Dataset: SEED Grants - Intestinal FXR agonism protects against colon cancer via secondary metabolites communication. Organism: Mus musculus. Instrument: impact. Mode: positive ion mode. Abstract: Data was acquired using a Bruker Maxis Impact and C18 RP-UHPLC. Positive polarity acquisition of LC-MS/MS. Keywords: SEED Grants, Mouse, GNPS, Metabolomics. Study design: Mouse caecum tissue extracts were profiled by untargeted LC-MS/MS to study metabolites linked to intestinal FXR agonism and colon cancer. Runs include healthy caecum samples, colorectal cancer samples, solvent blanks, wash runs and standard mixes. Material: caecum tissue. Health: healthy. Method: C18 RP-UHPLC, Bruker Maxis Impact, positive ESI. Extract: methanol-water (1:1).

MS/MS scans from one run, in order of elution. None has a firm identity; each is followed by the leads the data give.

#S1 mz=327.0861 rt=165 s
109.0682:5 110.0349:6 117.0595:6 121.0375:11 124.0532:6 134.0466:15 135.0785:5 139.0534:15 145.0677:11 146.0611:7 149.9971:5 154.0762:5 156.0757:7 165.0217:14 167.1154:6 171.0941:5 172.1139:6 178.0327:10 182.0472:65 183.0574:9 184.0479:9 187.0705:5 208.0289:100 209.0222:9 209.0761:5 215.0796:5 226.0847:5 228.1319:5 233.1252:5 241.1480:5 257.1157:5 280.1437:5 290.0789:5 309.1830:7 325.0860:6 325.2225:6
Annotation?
[M+H]+ of C11H14N6O4S; best candidate, uncertain: CSc1nc(NC(=O)NC(C(=O)O)C(C)O)c2[nH]cnc2n1. Estimated probability 0.54.
Candidates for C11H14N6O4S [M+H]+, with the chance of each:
CSc1nc(NC(=O)NC(C(=O)O)C(C)O)c2[nH]cnc2n1 (0.54)
not listed (0.46)
Peak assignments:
208.0289 C7H6N5OS+
187.0705 C7H11N2O4+
183.0574 C8H11N2OS+
182.0472 C5H12NO4S+
171.0941 C8H15N2S+
156.0757 C6H10N3O2+
145.0677 C7H13OS+
134.0466 C5H4N5+
110.0349 C4H4N3O+

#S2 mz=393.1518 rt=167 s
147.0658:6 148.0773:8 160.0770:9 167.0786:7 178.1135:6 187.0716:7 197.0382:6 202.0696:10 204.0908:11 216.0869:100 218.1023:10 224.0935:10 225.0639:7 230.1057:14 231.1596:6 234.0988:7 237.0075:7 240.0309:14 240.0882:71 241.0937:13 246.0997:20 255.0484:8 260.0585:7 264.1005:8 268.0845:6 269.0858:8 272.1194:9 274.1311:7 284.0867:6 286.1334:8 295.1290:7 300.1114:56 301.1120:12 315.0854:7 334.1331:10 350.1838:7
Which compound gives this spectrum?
[M+H]+ of C16H20N6O6; best candidate, uncertain: COC(=O)NC(C(=O)OC)C(O)Cc1c(C)nc2n(C)c3nc[nH]c3c(=O)n12. This scan alone may not settle the call. Estimated probability 0.52.
Candidates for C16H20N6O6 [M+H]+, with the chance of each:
COC(=O)NC(C(=O)OC)C(O)Cc1c(C)nc2n(C)c3nc[nH]c3c(=O)n12 (0.52)
not listed (0.48)
Peak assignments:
284.0867 C11H14N3O6+
246.0997 C13H14N2O3+•
240.0882 C12H10N5O+
234.0988 C10H12N5O2+
231.1596 C13H19N4+
224.0935 C12H10N5+

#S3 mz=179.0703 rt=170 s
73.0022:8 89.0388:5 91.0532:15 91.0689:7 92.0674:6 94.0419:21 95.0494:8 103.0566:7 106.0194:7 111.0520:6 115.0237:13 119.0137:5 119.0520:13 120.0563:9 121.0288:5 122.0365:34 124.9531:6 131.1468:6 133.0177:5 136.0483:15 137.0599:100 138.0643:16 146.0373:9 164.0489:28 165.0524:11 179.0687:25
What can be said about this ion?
Tentative composition C10H11O3+. The call may need more than this one scan. Estimated probability 0.79.
Candidates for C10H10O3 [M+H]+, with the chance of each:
5-hydroxy-6-methoxy-2,3-dihydroinden-1-one, COc1cc2c(cc1O)CCC2=O (0.10)
not listed (0.90)
Peak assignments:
179.0687 precursor
137.0599 C8H9O2+
122.0365 C7H6O2+•
121.0288 C7H5O2+
95.0494 C6H7O+
94.0419 C6H6O+•
91.0532 C7H7+
89.0388 C7H5+

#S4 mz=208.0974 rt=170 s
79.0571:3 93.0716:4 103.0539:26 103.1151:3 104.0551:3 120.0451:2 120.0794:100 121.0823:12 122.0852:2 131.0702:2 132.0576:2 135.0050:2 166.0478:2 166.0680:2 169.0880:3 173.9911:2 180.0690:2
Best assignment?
The ion is C11H14NO3+. This scan alone may not settle the call.

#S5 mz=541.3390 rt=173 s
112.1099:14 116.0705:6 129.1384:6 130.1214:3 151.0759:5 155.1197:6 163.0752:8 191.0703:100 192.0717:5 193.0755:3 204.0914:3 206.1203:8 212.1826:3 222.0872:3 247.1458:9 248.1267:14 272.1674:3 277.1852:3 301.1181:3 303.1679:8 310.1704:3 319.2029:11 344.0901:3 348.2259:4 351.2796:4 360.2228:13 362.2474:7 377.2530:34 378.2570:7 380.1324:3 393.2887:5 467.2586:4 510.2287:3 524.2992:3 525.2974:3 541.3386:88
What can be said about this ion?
C30H45N4O5+; most likely C30H44N4O5 as [M+H]+. No structure assigned. Estimated probability 0.85.
Peak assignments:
541.3386 precursor
393.2887 C26H37N2O+
377.2530 C20H33N4O3+
362.2474 C25H32NO+
348.2259 C19H30N3O3+
319.2029 C21H25N3+•
248.1267 C14H18NO3+
191.0703 C11H11O3+
163.0752 C10H11O2+
151.0759 C9H11O2+
129.1384 C7H17N2+
116.0705 C5H10NO2+

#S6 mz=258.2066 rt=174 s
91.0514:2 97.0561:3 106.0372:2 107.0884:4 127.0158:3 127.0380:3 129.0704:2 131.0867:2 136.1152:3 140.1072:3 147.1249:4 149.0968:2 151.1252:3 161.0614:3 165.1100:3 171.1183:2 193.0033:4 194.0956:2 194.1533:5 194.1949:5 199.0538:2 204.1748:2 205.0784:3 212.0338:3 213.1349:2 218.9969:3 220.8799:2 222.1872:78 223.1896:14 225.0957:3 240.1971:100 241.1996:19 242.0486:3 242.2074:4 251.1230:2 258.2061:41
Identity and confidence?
The ion is C14H28NO3+. This scan alone may not settle the call.

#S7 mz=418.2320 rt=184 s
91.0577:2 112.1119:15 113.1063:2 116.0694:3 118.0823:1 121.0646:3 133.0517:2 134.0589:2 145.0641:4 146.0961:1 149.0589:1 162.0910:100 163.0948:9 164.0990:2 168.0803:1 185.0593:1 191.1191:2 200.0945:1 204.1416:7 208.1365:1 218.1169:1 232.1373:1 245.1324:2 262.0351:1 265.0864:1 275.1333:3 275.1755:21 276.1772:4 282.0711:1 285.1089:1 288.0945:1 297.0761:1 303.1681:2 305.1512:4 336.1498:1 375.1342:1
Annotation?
C22H32N3O5+; most likely C22H31N3O5 as [M+H]+. No structure assigned. Likely class: Carboxylic acids and derivatives. Estimated probability 0.79.
Peak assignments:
275.1755 C16H23N2O2+
162.0910 C10H12NO+
112.1119 C7H14N+

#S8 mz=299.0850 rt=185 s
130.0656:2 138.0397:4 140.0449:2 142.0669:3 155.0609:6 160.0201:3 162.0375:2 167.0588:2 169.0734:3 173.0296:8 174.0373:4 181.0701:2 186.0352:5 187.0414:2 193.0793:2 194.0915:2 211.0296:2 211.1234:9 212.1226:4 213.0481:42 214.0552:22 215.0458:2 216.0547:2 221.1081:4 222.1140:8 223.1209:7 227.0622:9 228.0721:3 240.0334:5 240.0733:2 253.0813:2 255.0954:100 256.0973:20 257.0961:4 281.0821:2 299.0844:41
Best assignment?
Tentative composition C16H15N2O2S+. Estimated probability 0.72.
Peak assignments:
299.0844 precursor
255.0954 C15H15N2S+
227.0622 C13H11N2S+
214.0552 C12H10N2S+•
213.0481 C12H9N2S+
211.1234 C14H15N2+
155.0609 C10H7N2+

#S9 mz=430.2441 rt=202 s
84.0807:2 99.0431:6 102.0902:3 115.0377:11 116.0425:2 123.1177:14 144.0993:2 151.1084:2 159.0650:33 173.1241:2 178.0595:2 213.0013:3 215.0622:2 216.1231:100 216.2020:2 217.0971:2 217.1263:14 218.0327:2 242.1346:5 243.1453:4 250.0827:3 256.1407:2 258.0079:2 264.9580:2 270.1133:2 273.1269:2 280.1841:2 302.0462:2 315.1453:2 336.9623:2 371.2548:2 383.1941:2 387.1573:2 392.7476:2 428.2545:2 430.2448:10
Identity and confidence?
Tentative composition C21H36NO8+. This scan alone may not settle the call. Estimated probability 0.77.
Peak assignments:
430.2448 precursor
216.1231 C10H18NO4+
159.0650 C7H11O4+
99.0431 C5H7O2+

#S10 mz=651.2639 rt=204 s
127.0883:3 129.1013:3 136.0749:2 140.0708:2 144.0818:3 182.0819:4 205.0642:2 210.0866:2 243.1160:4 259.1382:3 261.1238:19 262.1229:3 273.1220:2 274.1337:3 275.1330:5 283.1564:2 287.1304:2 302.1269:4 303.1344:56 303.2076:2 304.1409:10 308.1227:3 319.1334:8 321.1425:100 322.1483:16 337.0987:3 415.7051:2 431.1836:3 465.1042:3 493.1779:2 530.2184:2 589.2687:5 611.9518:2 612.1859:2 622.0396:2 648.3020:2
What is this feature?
Tentative composition C33H39N4O10+. Estimated probability 0.64.
Peak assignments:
321.1425 C16H21N2O5+
304.1409 C16H20N2O4+•
303.1344 C16H19N2O4+
302.1269 C19H16N3O+
261.1238 C14H17N2O3+

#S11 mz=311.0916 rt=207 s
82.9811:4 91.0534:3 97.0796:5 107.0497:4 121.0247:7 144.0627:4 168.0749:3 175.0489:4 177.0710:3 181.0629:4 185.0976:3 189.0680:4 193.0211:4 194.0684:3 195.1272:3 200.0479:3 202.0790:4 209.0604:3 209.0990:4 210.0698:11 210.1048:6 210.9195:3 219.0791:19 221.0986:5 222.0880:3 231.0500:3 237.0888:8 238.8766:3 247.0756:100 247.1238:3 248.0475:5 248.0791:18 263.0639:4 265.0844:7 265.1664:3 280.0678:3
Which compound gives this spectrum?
C18H15O5+; most likely C18H14O5 as [M+H]+. No structure assigned. Estimated probability 0.76.
Peak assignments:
265.0844 C17H13O3+
247.0756 C17H11O2+
219.0791 C16H11O+

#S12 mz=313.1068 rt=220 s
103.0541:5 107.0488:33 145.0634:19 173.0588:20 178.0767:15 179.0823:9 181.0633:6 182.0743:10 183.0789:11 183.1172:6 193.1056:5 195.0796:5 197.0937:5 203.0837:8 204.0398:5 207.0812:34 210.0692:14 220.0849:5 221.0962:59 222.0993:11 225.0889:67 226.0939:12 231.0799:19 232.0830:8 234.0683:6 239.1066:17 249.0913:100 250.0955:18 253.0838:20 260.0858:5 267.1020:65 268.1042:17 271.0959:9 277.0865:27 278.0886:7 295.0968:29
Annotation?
C18H17O5+; most likely C18H16O5 as [M+H]+. No structure assigned. Estimated probability 0.88.
Peak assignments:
295.0968 C18H15O4+
277.0865 C18H13O3+
271.0959 C16H15O4+
267.1020 C17H15O3+
249.0913 C17H13O2+
239.1066 C16H15O2+
231.0799 C17H11O+
221.0962 C16H13O+
195.0796 C14H11O+
183.1172 C14H15+
178.0767 C14H10+•
173.0588 C11H9O2+
107.0488 C7H7O+
103.0541 C8H7+

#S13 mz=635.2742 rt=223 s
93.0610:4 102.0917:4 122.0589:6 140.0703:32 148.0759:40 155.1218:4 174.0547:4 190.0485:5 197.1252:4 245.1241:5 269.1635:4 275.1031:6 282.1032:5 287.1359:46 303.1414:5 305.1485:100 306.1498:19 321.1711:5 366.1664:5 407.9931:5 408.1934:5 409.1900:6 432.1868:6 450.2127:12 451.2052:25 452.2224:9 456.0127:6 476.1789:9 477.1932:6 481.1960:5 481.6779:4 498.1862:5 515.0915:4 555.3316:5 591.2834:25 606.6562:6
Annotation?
C33H39N4O9+; most likely C33H38N4O9 as [M+H]+. No structure assigned. Likely class: Tetrapyrroles and derivatives. This scan alone may not settle the call. Estimated probability 0.80.
Peak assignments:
498.1862 C25H28N3O8+
481.1960 C26H29N2O7+
476.1789 C26H26N3O6+
452.2224 C30H30NO3+
451.2052 C22H31N2O8+
450.2127 C23H32NO8+
409.1900 C27H25N2O2+
321.1711 C19H21N4O+
305.1485 C16H21N2O4+
287.1359 C13H21NO6+•
275.1031 C14H15N2O4+
269.1635 C17H21N2O+
245.1241 C9H17N4O4+
174.0547 C10H8NO2+
148.0759 C9H10NO+
140.0703 C7H10NO2+
122.0589 C7H8NO+
102.0917 C5H12NO+

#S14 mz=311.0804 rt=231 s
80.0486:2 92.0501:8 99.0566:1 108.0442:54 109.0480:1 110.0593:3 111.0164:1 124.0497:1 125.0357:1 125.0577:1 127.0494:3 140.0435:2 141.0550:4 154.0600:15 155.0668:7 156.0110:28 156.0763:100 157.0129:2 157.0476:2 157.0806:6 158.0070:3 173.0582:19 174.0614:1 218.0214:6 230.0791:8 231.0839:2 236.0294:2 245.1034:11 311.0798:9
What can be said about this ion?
Likely Sulfadimethoxine, COc1cc(NS(=O)(=O)c2ccc(N)cc2)nc(OC)n1 (C12H14N4O4S, [M+H]+). Likely class: Benzene and substituted derivatives. Estimated probability 0.78.
Candidates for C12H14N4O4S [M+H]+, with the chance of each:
Sulfadimethoxine, COc1cc(NS(=O)(=O)c2ccc(N)cc2)nc(OC)n1 (0.78)
sulphamoprine, COc1cc(OC)nc(NS(=O)(=O)c2ccc(N)cc2)n1 (0.09)
Sulfadoxine, COc1ncnc(NS(=O)(=O)c2ccc(N)cc2)c1OC (0.05)
not listed (0.08)
Peak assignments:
311.0798 precursor
245.1034 C12H13N4O2+
173.0582 C9H7N3O+•
156.0763 C6H10N3O2+
156.0110 C6H6NO2S+
154.0600 C6H8N3O2+
108.0442 C6H6NO+
92.0501 C6H6N+

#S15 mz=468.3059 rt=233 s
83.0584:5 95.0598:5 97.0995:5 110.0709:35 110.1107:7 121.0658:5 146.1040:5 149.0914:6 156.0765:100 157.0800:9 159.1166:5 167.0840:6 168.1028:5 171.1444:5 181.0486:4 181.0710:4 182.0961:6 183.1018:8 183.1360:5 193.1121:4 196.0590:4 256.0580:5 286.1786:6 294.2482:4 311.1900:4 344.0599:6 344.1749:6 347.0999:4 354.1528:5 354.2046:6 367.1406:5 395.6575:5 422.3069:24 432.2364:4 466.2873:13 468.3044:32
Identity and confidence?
Tentative composition C24H42N3O6+. Likely class: Carboxylic acids and derivatives. Estimated probability 0.78.
Candidates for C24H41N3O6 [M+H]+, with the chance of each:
CCCCCCCCC1OOC(CCCCCCCC(=O)NC(Cc2cnc[nH]2)C(=O)O)O1 (in silico) (0.11)
not listed (0.89)
Peak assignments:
468.3044 precursor
354.2046 C22H28NO3+
183.1018 C10H15O3+
182.0961 C13H12N+
181.0710 C6H13O6+
181.0486 C9H9O4+
159.1166 C12H15+
156.0765 C6H10N3O2+
149.0914 C5H13N2O3+
110.0709 C5H8N3+
95.0598 C5H7N2+

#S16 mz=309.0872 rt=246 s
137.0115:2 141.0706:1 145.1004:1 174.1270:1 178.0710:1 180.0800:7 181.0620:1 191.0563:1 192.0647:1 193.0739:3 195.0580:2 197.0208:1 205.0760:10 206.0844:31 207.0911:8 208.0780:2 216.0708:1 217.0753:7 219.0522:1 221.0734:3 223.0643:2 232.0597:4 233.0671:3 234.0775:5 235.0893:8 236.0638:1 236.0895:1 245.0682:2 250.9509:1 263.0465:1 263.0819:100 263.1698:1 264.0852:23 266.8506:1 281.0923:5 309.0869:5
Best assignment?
Likely Flazin, O=C(O)c1cc2c([nH]c3ccccc32)c(-c2ccc(CO)o2)n1 (C17H12N2O4, [M+H]+). Likely class: Harmala alkaloids. Estimated probability 0.80.
Candidates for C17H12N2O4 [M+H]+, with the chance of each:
Flazin, O=C(O)c1cc2c([nH]c3ccccc32)c(-c2ccc(CO)o2)n1 (0.80)
not listed (0.20)
Peak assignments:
309.0869 precursor
281.0923 C16H13N2O3+
263.0819 C16H11N2O2+
232.0597 C12H10NO4+
217.0753 C15H9N2+
207.0911 C14H11N2+
206.0844 C14H10N2+•
205.0760 C14H9N2+
180.0800 C13H10N+
